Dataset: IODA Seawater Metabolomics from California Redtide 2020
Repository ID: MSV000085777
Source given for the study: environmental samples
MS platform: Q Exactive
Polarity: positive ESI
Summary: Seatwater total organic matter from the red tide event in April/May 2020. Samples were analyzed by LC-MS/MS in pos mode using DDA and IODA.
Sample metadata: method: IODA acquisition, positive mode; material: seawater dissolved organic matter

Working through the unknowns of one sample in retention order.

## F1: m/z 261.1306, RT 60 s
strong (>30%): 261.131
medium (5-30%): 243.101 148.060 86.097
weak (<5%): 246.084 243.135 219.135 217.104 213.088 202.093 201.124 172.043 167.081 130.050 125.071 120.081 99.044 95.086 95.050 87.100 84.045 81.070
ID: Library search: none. Candidate ion formulas, none certain: C8H17N6O4+ (score 0.10, explains 54%). Low-mass fragments fit 167.081 C8H11N2O2+, 125.071 C6H9N2O+, 95.086 C7H11+, 81.070 C6H9+.

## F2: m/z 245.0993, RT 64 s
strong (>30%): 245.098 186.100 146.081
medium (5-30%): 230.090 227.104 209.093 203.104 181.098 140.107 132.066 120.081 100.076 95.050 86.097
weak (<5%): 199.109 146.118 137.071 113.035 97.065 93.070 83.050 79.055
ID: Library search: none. No confident formula. Low-mass fragments fit 140.107 C8H14NO+, 120.081 C8H10N+, 95.050 C6H7O+.

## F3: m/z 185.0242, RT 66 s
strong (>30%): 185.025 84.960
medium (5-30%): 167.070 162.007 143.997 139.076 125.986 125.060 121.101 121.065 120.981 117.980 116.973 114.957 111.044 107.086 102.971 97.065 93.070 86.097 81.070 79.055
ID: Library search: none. No confident formula. Low-mass fragments fit 111.044 C6H7O2+.
